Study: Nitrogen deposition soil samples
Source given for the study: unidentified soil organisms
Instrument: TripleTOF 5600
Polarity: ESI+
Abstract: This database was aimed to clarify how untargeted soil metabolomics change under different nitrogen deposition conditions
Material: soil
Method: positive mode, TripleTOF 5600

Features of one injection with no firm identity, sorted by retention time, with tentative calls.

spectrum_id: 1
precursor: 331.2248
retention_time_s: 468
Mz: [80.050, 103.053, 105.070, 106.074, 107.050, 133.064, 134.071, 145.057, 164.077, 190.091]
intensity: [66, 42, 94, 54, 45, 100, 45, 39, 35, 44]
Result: Low-mass fragments fit 80.050 C5H6N+.

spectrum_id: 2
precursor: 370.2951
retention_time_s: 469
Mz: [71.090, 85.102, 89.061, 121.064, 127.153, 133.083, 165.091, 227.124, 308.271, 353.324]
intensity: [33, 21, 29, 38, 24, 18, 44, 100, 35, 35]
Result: Composition C21H40NO4+; not identified further. A better scan would help confirm this. Much of the strong signal is not assigned to this ion.

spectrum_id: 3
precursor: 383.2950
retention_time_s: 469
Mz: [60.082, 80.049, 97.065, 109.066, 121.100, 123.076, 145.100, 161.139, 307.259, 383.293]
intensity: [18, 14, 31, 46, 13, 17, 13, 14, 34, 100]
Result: Tentative composition C26H39O2+.

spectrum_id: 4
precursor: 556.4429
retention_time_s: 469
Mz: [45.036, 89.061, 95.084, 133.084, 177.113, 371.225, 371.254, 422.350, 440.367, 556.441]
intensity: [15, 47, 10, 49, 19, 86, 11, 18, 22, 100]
label: [null, "C4H9O2+", null, null, "C8H17O4+", "C16H35O9+ (C12H27N lost)", null, "C22H48NO6+ (C6H14O3 lost)", null, "precursor"]
Result: Composition C28H62NO9+; not identified further. A better scan would help confirm this. Confidence 0.96.

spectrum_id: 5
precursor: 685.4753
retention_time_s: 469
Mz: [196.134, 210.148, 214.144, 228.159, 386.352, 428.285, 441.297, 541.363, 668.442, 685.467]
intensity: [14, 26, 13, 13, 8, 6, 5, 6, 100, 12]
label: ["C11H18NO2+", "C12H20NO2+", "C11H20NO3+", "C12H22NO3+", "C25H44N3+", "C19H42NO9+", "C23H41N2O6+", null, "C35H62N3O9+ (NH3 lost)", "precursor"]
Result: Tentatively CCC(C)C1C(=O)OC(C(C)C)C(=O)N(C)C(CC(C)C)C(=O)OC(C(C)C)C(=O)N(C)C(C(C)C)C(=O)OC(C(C)C)C(=O)N1C or a related isomer (C35H61N3O9, [M+NH4]+). Confidence 0.52.
Candidates for C35H61N3O9 [M+NH4]+, with the chance of each: Enniatin A1, CCC(C)C1C(=O)OC(C(C)C)C(=O)N(C)C(C(C)CC)C(=O)OC(C(C)C)C(=O)N(C)C(C(C)C)C(=O)OC(C(C)C)C(=O)N1C (7%) | CCC(C)C1C(=O)OC(C(C)C)C(=O)N(C)C(CC(C)C)C(=O)OC(C(C)C)C(=O)N(C)C(C(C)C)C(=O)OC(C(C)C)C(=O)N1C (7%) | CCC(C)C1OC(=O)C(C(C)C)N(C)C(=O)C(C(C)C)OC(=O)C(CC(C)C)N(C)C(=O)C(C(C)C)OC(=O)C(C(C)C)N(C)C1=O (5%) | CCC(C)C1OC(=O)C(C(C)C)N(C)C(=O)C(C(C)C)OC(=O)C(C(C)C)N(C)C(=O)C(C(C)C)OC(=O)C(CC(C)C)N(C)C1=O (5%) | not listed (76%)

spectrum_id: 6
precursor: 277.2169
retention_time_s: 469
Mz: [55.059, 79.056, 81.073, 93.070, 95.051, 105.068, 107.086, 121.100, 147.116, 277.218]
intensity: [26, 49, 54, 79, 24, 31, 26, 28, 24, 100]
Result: Composition C18H29O2+; not identified further. A better scan would help confirm this.

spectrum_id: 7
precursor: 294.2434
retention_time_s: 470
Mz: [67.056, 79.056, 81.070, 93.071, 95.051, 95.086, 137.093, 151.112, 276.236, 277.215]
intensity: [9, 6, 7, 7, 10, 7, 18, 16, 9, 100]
label: [null, null, "C6H9+", "C7H9+", null, "C7H11+ (C11H21NO2 lost)", null, "C10H15O+ (C8H17NO lost)", null, "C18H29O2+ (NH3 lost)"]
Result: Composition C18H32NO2+; not identified further. A better scan would help confirm this. Confidence 0.97.

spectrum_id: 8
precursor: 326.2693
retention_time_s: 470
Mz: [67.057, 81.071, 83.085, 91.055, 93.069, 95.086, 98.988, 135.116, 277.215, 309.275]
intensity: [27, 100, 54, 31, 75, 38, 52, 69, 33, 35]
label: [null, "C6H9+", "C6H11+", "C7H7+", "C7H9+", "C7H11+", null, "C10H15+ (C9H21NO3 lost)", "C18H29O2+ (CH7NO lost)", null]
Result: C19H36NO3+; most likely C19H35NO3 as [M+H]+. No structure assigned. Confidence 0.71.

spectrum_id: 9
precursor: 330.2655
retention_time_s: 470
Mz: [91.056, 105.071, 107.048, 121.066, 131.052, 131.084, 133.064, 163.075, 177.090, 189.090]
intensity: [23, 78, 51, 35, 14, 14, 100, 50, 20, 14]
label: ["C7H7+", "C8H9+", "C7H7O+", "C8H9O+", null, "C10H11+ (C8H25NO4 lost)", "C9H9O+ (C9H27NO3 lost)", "C10H11O2+ (C8H25NO2 lost)", "C11H13O2+ (C7H23NO2 lost)", null]
Result: Tentative composition C18H36NO4+. Confidence 0.77.

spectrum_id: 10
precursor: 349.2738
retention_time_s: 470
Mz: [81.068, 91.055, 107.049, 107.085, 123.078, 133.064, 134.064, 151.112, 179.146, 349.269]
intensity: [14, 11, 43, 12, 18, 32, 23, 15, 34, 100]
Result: Low-mass fragments fit 91.055 C7H7+. Commonly read as 91.055 (benzyl or tropylium), though other structures fit.

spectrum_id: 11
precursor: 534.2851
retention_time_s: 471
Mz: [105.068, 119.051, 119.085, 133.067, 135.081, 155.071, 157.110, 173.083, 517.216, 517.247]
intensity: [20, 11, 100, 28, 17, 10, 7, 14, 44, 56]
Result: Tentative composition C32H40NO6+. Another ion of the same compound would help confirm this.

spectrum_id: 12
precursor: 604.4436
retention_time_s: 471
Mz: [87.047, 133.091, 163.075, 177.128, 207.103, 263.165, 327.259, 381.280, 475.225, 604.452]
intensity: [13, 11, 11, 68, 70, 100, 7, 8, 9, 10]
label: [null, null, "C10H11O2+", "C12H17O+", "C12H15O3+", "C16H23O3+", null, null, null, null]
Result: C32H62NO9+; most likely C32H58O9 as [M+NH4]+. No structure assigned. Confidence 0.70.

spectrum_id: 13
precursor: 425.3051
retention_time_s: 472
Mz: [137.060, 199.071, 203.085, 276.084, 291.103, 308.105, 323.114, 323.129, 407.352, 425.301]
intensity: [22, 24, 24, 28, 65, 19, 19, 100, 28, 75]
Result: Tentative composition C28H41O3+. Another ion of the same compound would help confirm this. Much of the strong signal is not assigned to this ion.

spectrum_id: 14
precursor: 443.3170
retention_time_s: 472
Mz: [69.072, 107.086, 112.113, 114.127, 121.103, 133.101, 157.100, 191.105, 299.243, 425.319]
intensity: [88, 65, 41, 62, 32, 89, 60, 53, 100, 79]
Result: Tentative composition C28H43O4+. A better scan would help confirm this.

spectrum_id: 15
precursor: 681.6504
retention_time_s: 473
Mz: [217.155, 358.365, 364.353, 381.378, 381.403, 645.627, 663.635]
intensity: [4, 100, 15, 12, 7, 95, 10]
label: ["C10H21N2O3+", "C22H48NO2+", null, null, null, "C42H81N2O2+ (2 H2O lost)", "C42H83N2O3+ (H2O lost)"]
Result: Tentative composition C42H85N2O4+. Confidence 0.58.
Candidates for C42H84N2O4 [M+H]+, with the chance of each: CCCCCCC(O)CCCCCCCCCCC(=O)NCCCCCCNC(=O)CCCCCCCCCCC(O)CCCCCC (43%) | not listed (57%)

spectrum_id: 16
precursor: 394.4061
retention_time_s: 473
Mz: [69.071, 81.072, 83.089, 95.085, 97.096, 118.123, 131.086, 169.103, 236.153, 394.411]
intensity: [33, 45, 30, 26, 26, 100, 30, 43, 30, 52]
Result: Low-mass fragments fit 131.086 C10H11+, 118.123 C6H16NO+, 95.085 C7H11+, 69.071 C5H9+.

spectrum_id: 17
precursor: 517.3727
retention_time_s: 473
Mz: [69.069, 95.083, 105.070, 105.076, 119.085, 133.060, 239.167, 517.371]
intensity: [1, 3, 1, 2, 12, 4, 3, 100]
label: ["C5H9+", null, "C8H9+", null, "C9H11+", null, null, "precursor"]
Result: Tentatively Dodecylheptaglycol, CCCCCCCCCCCCOCCOCCOCCOCCOCCOCCOCCO or a related isomer (C26H54O8, [M+Na]+). Another ion of the same compound would help confirm this. Confidence 0.61.

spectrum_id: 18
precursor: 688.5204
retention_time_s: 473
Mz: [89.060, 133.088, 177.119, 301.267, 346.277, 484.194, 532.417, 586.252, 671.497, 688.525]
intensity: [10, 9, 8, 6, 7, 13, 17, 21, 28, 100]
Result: Tentative composition C34H74NO12+. A better scan would help confirm this.

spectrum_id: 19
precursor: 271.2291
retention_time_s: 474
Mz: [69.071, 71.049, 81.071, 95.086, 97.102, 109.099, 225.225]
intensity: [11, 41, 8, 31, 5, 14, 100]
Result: Tentative composition C16H31O3+. A better scan would help confirm this.

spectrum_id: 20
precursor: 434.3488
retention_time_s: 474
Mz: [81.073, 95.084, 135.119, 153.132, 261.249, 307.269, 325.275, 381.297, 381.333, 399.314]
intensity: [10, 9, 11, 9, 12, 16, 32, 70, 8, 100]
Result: Composition C23H48NO6+; not identified further. A better scan would help confirm this.

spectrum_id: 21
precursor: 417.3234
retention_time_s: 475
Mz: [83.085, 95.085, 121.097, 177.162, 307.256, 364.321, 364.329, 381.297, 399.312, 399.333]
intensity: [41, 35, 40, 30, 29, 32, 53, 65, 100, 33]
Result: Mass differences fit H2O to 399.312. Low-mass fragments fit 83.085 C6H11+.

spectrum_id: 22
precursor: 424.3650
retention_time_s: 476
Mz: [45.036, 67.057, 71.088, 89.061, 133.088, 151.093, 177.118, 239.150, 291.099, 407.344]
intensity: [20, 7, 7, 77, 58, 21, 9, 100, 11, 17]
label: [null, null, null, null, null, null, null, "C10H23O6+ (C12H27N lost)", null, null]
Result: Composition C22H50NO6+; not identified further. A better scan would help confirm this. Confidence 0.93.

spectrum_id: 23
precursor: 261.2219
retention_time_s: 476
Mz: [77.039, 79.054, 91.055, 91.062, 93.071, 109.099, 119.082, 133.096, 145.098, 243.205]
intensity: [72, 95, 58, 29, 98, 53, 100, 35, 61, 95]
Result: Composition C18H29O+; not identified further.

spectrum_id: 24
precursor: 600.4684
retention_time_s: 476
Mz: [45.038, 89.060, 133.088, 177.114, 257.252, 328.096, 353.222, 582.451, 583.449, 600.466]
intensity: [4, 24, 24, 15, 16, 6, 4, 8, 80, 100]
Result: Composition C30H66NO10+; not identified further. A better scan would help confirm this.

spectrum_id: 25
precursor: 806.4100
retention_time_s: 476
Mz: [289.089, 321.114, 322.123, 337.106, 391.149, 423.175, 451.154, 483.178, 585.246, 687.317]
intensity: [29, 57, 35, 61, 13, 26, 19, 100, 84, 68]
label: [null, "C20H17O4+", "C23H16NO+", "C20H17O5+", "C31H19+", "C32H23O+", null, "C30H27O6+", "C35H37O8+", "C40H47O10+ (C5H13NO2 lost)"]
Result: Tentative composition C45H60NO12+. Confidence 0.53.

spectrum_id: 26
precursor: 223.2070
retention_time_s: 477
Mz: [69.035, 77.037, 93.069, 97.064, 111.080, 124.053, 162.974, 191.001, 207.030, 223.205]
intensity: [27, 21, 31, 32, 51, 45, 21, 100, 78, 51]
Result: C15H27O+; most likely C15H26O as [M+H]+. No structure assigned. Much of the strong signal is not assigned to this ion.

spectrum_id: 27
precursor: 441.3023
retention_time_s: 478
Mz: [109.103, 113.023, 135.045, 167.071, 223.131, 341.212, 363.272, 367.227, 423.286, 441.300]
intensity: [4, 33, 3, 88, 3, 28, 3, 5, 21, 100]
label: [null, "C5H5O3+", null, "C9H11O3+", null, "C22H29O3+ (C6H12O lost)", null, "C24H31O3+ (C4H10O lost)", "C28H39O3+ (H2O lost)", "precursor"]
Result: Tentatively C=C1CCC2C3(C)CC(C=C(C)C)OC3CCC2(C)C1Cc1c(OC)oc(C)c(C)c1=O or a related isomer (C28H40O4, [M+H]+). Confidence 0.51.
Candidates, with the chance of each: C=C1CCC2C3(C)CC(C=C(C)C)OC3CCC2(C)C1Cc1c(OC)oc(C)c(C)c1=O as [M+H]+ (34%) | C=C1CCC2C(C)(CC(O)C=C(C)C)C(O)CCC2(C)C1Cc1c(OC)oc(C)c(C)c1=O as [M+H-H2O]+ (12%) | C=C1CCC2C3(C)CC(C=C(C)C)OC3CCC2(C)C1Cc1c(OC)c(C)c(C)oc1=O as [M+H]+ (6%) | C=C(C)CC1CC2C(CCC3(C)C(Cc4c(OC)oc(C)c(C)c4=O)C(=C)CCC23C)O1 as [M+H]+ (4%) | not listed (44%)

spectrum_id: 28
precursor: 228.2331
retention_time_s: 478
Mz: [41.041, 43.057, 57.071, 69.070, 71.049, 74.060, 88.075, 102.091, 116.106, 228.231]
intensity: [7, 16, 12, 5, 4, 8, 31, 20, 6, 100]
label: [null, null, "C4H9+ (C10H21NO lost)", "C5H9+ (C9H21NO lost)", "C4H7O+ (C10H23N lost)", "C3H8NO+ (C11H22 lost)", "C4H10NO+ (C10H20 lost)", "C5H12NO+ (C9H18 lost)", "C6H14NO+ (C8H16 lost)", "precursor"]
Result: [M+H]+ of C14H29NO; probably Tetradecanamide, CCCCCCCCCCCCCC(N)=O or a near isomer. Confidence 0.90.
Candidates for C14H29NO [M+H]+, with the chance of each: Tetradecanamide, CCCCCCCCCCCCCC(N)=O (90%) | not listed (10%)

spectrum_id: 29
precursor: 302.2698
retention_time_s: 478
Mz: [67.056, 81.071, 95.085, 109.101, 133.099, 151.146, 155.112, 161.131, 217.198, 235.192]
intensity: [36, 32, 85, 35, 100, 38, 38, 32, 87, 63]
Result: Tentative composition C17H36NO3+. A better scan would help confirm this. Much of the strong signal is not assigned to this ion.

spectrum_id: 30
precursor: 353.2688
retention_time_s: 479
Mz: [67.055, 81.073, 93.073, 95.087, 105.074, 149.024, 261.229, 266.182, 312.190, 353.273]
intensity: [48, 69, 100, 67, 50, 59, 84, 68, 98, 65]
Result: Low-mass fragments fit 95.087 C7H11+, 67.055 C5H7+.

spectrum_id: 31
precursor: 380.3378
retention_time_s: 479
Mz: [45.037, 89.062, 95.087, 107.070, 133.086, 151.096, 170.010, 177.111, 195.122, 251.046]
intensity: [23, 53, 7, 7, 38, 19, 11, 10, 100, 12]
label: [null, null, "C7H11+", "C4H11O3+", null, "C6H15O4+", null, null, "C8H19O5+ (C12H27N lost)", null]
Result: Tentatively 3,6,9,12-Tetraoxatetracosan-1-ol, CCCCCCCCCCCCOCCOCCOCCOCCO or a related isomer (C20H42O5, [M+NH4]+). Confidence 0.67.
Candidates for C20H42O5 [M+NH4]+, with the chance of each: 3,6,9,12-Tetraoxatetracosan-1-ol, CCCCCCCCCCCCOCCOCCOCCOCCO (67%) | 2-[2-[2-(2-dodecan-2-yloxyethoxy)ethoxy]ethoxy]ethanol, CCCCCCCCCCC(C)OCCOCCOCCOCCO (9%) | 2-[2-[2-(2-dodecan-3-yloxyethoxy)ethoxy]ethoxy]ethanol, CCCCCCCCCC(CC)OCCOCCOCCOCCO (6%) | not listed (18%)

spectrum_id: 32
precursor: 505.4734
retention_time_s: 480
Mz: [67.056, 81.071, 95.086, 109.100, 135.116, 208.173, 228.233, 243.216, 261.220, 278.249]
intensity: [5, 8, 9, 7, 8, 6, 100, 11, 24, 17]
label: ["C5H7+", "C6H9+", "C7H11+", "C8H13+", "C10H15+", null, "C14H30NO+", null, "C18H29O+", "C18H32NO+"]
Result: Tentative composition C32H61N2O2+. Confidence 0.68.
Candidates for C32H57NO2 [M+NH4]+, with the chance of each: CCC=CCC=CCC=CCCCCCCCC(=O)NC(=O)CCCCCCCCCCCCC (in silico) (20%) | not listed (80%)

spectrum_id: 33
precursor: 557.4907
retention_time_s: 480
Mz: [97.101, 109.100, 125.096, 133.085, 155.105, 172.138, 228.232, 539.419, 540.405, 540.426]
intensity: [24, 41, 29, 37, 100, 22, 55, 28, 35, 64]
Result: Low-mass fragments fit 97.101 C7H13+.

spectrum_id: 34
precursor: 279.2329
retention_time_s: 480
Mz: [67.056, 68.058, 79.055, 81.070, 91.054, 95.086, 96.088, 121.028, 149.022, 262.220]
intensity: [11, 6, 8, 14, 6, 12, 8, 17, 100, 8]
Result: Tentative composition C18H31O2+. Much of the strong signal is not assigned to this ion.
